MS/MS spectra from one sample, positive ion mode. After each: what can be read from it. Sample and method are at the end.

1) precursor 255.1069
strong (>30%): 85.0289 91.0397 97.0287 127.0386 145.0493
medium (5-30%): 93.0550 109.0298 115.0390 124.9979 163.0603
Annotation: [M+H]+ of C9H18O8; a weak lead is OCC(O)COC1OC(CO)C(O)C(O)C1O or something close to it. Elutes at 0.3 min.
Annotated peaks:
  163.0603: C6H11O5+
  145.0493: C6H9O4+
  127.0386: C6H7O3+
  115.0390: C5H7O3+
  97.0287: C5H5O2+
  93.0550: C3H9O3+
  91.0397: C3H7O3+
  85.0289: C4H5O2+
Possible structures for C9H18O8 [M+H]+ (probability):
  OCC(O)COC1OC(CO)C(O)C(O)C1O 50%
  2-(alpha-galactosyl)glycerol, OCC(CO)OC1OC(CO)C(O)C(O)C1O 23%
  OCC(O)COC1(O)COC(C(O)CO)C1O 3%
  none of these 24%

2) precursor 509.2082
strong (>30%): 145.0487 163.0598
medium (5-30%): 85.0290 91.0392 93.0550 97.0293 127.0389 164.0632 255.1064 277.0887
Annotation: C18H37O16+; most likely C9H18O8 as [2M+H]+. No structure assigned. This ion alone may not settle the call. Elutes at 0.3 min.
Annotated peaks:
  255.1064: C9H19O8+
  163.0598: C6H11O5+
  145.0487: C6H9O4+
  127.0389: C6H7O3+
  97.0293: C5H5O2+
  93.0550: C3H9O3+
  91.0392: C3H7O3+
  85.0290: C4H5O2+

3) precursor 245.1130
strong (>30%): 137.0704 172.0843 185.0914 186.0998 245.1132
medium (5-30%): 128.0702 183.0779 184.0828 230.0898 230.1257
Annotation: [M+H]+ of C10H16N2O5, probably Palythine, COC1=C(NCC(=O)O)CC(O)(CO)CC1=N. Class: Carboxylic acids and derivatives. Elutes at 0.3 min.
Annotated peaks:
  245.1132: C10H17N2O5+ (precursor)
  230.0898: C9H14N2O5+•
  185.0914: C8H13N2O3+ (piece *NC1=C(OC)C(=N)CC(O)(CO)C1)
  137.0704: C7H9N2O+
  128.0702: C6H10NO2+
Possible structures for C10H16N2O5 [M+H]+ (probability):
  Palythine, COC1=C(NCC(=O)O)CC(O)(CO)CC1=N 78%
  none of these 22%

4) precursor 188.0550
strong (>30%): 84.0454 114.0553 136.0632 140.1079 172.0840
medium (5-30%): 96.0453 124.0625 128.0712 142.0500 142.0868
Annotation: C7H10NO5+; most likely C7H9NO5 as [M+H]+. No structure assigned. Elutes at 0.3 min.

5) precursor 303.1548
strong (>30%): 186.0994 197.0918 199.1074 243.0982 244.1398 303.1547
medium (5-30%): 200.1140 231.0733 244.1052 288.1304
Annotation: [M+H]+ of C13H22N2O6; a weak lead is COC1=C(NCC(C)O)CC(O)(CO)CC1=NCC(=O)O or something close to it. Class: Carboxylic acids and derivatives. Elutes at 0.4 min.
Annotated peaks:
  303.1547: C13H23N2O6+ (precursor)
  288.1304: C12H20N2O6+•
  244.1052: C10H16N2O5+•
  243.0982: C10H15N2O5+
  231.0733: C9H13NO6+•
  199.1074: C9H15N2O3+
  197.0918: C9H13N2O3+
Possible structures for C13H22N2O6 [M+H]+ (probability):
  Palythinol, COC1=C(NC(C)CO)CC(O)(CO)CC1=NCC(=O)O 30%
  COC1=C(NCC(C)O)CC(O)(CO)CC1=NCC(=O)O 19%
  CN=C1CC(O)(CO)CC(NC(C(=O)O)C(C)O)=C1OC 9%
  none of these 42%

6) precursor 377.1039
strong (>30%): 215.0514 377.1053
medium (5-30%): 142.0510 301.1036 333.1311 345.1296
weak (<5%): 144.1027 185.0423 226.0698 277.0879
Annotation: Neutral losses: C6H10O5 to 215.0514. Fragments with one fitting formula: 144.1027 C7H14NO2+. Elutes at 0.4 min.

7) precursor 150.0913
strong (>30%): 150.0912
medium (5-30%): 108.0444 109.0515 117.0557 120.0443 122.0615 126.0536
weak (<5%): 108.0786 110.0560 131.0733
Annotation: Ion formula C9H12NO+; adduct and structure open. This scan alone may not settle the call. Elutes at 0.4 min.
Annotated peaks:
  150.0912: C9H12NO+ (precursor)
  131.0733: C9H9N+•
  120.0443: C7H6NO+
  109.0515: C6H7NO+•
  108.0444: C6H6NO+

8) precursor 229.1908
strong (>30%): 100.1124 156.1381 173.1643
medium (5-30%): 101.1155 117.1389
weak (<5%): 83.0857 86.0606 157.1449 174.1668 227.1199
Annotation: [M+H]+ of C12H24N2O2, probably N-[6-(propanoylamino)hexyl]propanamide, CCC(=O)NCCCCCCNC(=O)CC. Class: Carboxylic acids and derivatives. Elutes at 3.5 min.
Annotated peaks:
  173.1643: C9H21N2O+ (piece *NCCCCCCNC(=O)CC)
  156.1381: C9H18NO+ (piece *CCCCCCNC(=O)CC)
  117.1389: C6H17N2+
  100.1124: C6H14N+
  83.0857: C6H11+
Possible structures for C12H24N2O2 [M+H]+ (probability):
  N-[6-(propanoylamino)hexyl]propanamide, CCC(=O)NCCCCCCNC(=O)CC 74%
  none of these 26%

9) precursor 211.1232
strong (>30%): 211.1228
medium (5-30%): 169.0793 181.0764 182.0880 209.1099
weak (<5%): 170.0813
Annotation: C14H15N2+; most likely C14H14N2 as [M+H]+. No structure assigned. Elutes at 3.7 min.

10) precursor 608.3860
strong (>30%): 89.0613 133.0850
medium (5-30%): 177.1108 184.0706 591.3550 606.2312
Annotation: [M+NH4]+ of C26H54O14, probably HO-PEG13-OH, OCCOCCOCCOCCOCCOCCOCCOCCOCCOCCOCCOCCOCCO. Class: Organooxygen compounds. This scan alone may not settle the call. Elutes at 3.9 min.
Annotated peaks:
  591.3550: C26H55O14+
  133.0850: C6H13O3+ (piece *CCOCCOCCO)
Possible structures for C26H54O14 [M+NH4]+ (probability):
  HO-PEG13-OH, OCCOCCOCCOCCOCCOCCOCCOCCOCCOCCOCCOCCOCCO 80%
  none of these 20%

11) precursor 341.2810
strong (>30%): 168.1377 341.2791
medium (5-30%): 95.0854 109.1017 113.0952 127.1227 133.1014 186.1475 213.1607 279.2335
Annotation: Candidate ion formulas, none certain: C19H37N2O3+, score 0.67. The first would be C19H36N2O3 as [M+H]+. Under C19H37N2O3+: fragment formulas: 279.2335 C18H31O2+, 213.1607 C11H21N2O2+, 168.1377 C10H18NO+, 133.1014 C10H13+, 127.1227 C7H15N2+, 113.0952 C7H13O+, 109.1017 C8H13+, 95.0854 C7H11+. Elutes at 5.4 min.

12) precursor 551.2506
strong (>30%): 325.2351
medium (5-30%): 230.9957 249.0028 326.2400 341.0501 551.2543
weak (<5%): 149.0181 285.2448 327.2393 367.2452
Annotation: Likely the lipid SQMG 14:0 (C23H44O11S, [M+Na]+). This scan alone may not settle the call. Elutes at 6.4 min.
Annotated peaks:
  551.2543: C23H44NaO11S+ (precursor)
  341.0501: C9H18NaO10S+
  230.9957: C8H7O6S+

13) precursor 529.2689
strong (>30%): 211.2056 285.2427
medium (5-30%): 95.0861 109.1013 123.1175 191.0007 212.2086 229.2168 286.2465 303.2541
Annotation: Likely the lipid SQMG 14:0 (C23H44O11S, [M+H]+). Elutes at 6.4 min.
Annotated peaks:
  303.2541: C17H35O4+
  285.2427: C17H33O3+
  229.2168: C14H29O2+
  211.2056: C14H27O+
  191.0007: C6H7O5S+
  123.1175: C9H15+
  109.1013: C8H13+
  95.0861: C7H11+

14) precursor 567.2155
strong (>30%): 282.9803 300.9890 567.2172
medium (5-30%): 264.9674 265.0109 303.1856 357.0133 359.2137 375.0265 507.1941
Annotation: Candidate ion formulas, none certain: C21H35N4O14+, score 0.13. Neutral losses: C2H4O2 to 507.1941. Elutes at 6.4 min.

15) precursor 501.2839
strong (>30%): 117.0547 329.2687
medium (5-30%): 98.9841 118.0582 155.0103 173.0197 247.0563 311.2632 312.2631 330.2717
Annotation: Tentatively the lipid LPG 16:0;O (C22H45O10P, [M+H]+). Elutes at 6.4 min.
Annotated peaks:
  329.2687: C19H37O4+
  247.0563: C6H16O8P+
  155.0103: C3H8O5P+
  117.0547: C5H9O3+
  98.9841: H4O4P+

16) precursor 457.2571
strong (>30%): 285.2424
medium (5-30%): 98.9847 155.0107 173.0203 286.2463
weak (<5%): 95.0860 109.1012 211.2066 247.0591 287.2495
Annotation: Tentatively the lipid LPG 14:0 (C20H41O9P, [M+H]+). Elutes at 6.5 min.
Annotated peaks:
  285.2424: C17H33O3+
  173.0203: C3H10O6P+
  155.0107: C3H8O5P+
  98.9847: H4O4P+

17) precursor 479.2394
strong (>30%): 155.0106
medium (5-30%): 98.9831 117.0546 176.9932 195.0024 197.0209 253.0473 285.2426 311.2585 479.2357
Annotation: Likely the lipid LPG 14:0 (C20H41O9P, [M+Na]+). This scan alone may not settle the call. Elutes at 6.5 min.
Annotated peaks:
  479.2357: C20H41NaO9P+ (precursor)
  311.2585: C19H35O3+
  285.2426: C17H33O3+
  195.0024: C3H9NaO6P+
  176.9932: C3H7NaO5P+
  117.0546: C5H9O3+

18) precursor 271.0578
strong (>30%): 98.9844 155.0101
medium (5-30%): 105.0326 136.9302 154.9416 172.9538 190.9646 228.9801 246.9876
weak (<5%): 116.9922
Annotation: Best ion formula, uncertain: C8H16O8P+. Elutes at 6.5 min.
Annotated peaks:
  155.0101: C3H8O5P+
  105.0326: C7H5O+
  98.9844: H4O4P+

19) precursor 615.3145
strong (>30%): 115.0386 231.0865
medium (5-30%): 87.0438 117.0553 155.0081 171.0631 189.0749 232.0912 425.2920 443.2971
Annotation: Candidate ion formulas, none certain: C32H48NaO10+, score 0.21. Fragments with one fitting formula: 117.0553 C5H9O3+, 115.0386 C5H7O3+, 87.0438 C4H7O2+. Elutes at 6.6 min.

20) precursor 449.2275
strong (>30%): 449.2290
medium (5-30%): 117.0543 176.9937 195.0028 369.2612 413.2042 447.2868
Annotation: Tentatively the lipid LPA 16:0;O (C19H39O8P, [M+Na]+). Elutes at 6.7 min.
Annotated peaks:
  449.2290: C19H39NaO8P+ (precursor)
  369.2612: C19H38NaO5+
  195.0028: C3H9NaO6P+
  117.0543: C5H9O3+

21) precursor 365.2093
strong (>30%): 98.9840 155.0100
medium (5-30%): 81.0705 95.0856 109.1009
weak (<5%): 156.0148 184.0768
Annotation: Best ion formula, uncertain: C17H34O6P+. Elutes at 6.7 min.
Annotated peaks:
  155.0100: C3H8O5P+
  109.1009: C8H13+
  98.9840: H4O4P+
  95.0856: C7H11+
  81.0705: C6H9+

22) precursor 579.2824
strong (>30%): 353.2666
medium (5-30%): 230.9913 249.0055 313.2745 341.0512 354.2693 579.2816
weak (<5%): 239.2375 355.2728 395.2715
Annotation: Likely the lipid SQMG 16:0 (C25H48O11S, [M+Na]+). Elutes at 7.0 min.
Annotated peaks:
  579.2816: C25H48NaO11S+ (precursor)
  341.0512: C9H18NaO10S+
  313.2745: C19H37O3+

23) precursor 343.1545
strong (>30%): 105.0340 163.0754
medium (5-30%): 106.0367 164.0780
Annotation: Tentatively Di(propylene glycol) dibenzoate, CC(COCC(C)OC(=O)c1ccccc1)OC(=O)c1ccccc1 (C20H22O5, [M+H]+). Class: Benzene and substituted derivatives. Elutes at 7.3 min.
Annotated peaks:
  163.0754: C10H11O2+
  105.0340: C7H5O+
Possible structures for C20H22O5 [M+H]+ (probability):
  Di(propylene glycol) dibenzoate, CC(COCC(C)OC(=O)c1ccccc1)OC(=O)c1ccccc1 61%
  2-(2-benzoyloxypropoxy)propyl benzoate, CC(COC(=O)c1ccccc1)OCC(C)OC(=O)c1ccccc1 11%
  3-(3-benzoyloxypropoxy)propyl benzoate, O=C(OCCCOCCCOC(=O)c1ccccc1)c1ccccc1 10%
  2-(1-benzoyloxypropan-2-yloxy)propyl benzoate, CC(COC(=O)c1ccccc1)OC(C)COC(=O)c1ccccc1 9%
  none of these 9%

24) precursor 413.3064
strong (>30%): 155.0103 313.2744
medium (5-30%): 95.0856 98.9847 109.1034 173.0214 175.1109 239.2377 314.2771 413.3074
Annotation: Best ion formula, uncertain: C27H41O3+. Elutes at 7.4 min.

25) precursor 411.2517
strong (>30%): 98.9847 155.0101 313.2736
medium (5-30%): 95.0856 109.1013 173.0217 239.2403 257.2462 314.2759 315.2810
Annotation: Likely the lipid LPA 16:0 (C19H39O7P, [M+H]+). Elutes at 7.6 min.
Annotated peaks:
  313.2736: C19H37O3+
  257.2462: C16H33O2+
  173.0217: C3H10O6P+
  155.0101: C3H8O5P+
  109.1013: C8H13+
  98.9847: H4O4P+
  95.0856: C7H11+

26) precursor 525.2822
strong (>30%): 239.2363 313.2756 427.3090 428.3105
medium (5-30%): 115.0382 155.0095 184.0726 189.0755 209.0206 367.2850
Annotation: Best ion formula, uncertain: C24H46O10P+. Class: Glycerophospholipids. Elutes at 7.6 min.
Annotated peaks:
  367.2850: C22H39O4+
  313.2756: C19H37O3+
  239.2363: C16H31O+
  209.0206: C6H10O6P+
  189.0755: C8H13O5+
  184.0726: C9H12O4+•
  155.0095: C3H8O5P+
  115.0382: C5H7O3+

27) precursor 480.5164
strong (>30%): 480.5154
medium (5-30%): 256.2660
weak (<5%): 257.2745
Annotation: Best ion formula, uncertain: C32H66NO+. This scan alone may not settle the call. Elutes at 8.9 min.

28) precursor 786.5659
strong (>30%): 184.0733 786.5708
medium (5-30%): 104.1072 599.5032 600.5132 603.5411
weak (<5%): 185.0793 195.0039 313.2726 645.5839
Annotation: Best ion formula, uncertain: C43H81NO9P+. Elutes at 9.1 min.
Annotated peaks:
  786.5708: C43H81NO9P+ (precursor)
  599.5032: C39H67O4+
  313.2726: C19H37O3+
  184.0733: C5H15NO4P+
  104.1072: C5H14NO+

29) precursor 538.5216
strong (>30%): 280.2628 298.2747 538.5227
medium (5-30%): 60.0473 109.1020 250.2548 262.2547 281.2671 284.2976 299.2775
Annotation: Candidate ion formulas, none certain: C34H68NO3+, score 0.89. The first would be C34H67NO3 as [M+H]+. Under C34H68NO3+: fragments: 298.2747 C18H36NO2+, 280.2628 C18H34NO+, 262.2547 C18H32N+, 109.1020 C8H13+. Elutes at 9.3 min.

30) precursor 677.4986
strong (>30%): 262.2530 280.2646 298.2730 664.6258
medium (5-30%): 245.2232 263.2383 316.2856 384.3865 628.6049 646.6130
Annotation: Best ion formula, uncertain: C40H69O8+. This ion alone may not settle the call. Some main peaks are unassigned, so the spectrum may be mixed. Elutes at 9.6 min.

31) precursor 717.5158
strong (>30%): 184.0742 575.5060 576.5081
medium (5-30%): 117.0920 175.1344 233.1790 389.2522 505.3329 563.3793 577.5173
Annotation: Fragments with one fitting formula: 117.0920 C6H13O2+. Elutes at 9.7 min.

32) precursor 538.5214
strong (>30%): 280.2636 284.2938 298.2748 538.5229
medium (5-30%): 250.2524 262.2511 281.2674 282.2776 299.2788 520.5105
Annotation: Likely the lipid Cer 34:1;O2 (C34H67NO3, [M+H]+). Elutes at 9.8 min.
Annotated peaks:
  538.5229: C34H68NO3+ (precursor)
  520.5105: C34H66NO2+
  298.2748: C18H36NO2+
  284.2938: C18H38NO+
  282.2776: C18H36NO+
  280.2636: C18H34NO+
  262.2511: C18H32N+
  250.2524: C17H32N+

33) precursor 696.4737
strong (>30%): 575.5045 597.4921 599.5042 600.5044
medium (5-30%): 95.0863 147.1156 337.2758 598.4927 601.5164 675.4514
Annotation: Best ion formula, uncertain: C39H68O8P+. What was isolated is the M+1 isotope of that ion. Elutes at 10.0 min.

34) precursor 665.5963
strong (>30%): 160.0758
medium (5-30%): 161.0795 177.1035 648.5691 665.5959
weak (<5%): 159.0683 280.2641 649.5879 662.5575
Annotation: Candidate ion formulas, none certain: C39H77N4O4+, score 0.12. Elutes at 10.1 min.

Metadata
Source given for the study: food metagenome
Mass spectrometer: maXis
Study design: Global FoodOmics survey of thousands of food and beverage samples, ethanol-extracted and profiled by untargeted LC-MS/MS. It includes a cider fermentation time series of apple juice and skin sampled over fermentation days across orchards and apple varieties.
Material: food
Method: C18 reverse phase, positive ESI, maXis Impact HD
Title: GFOP - Food - Plate1-26;28
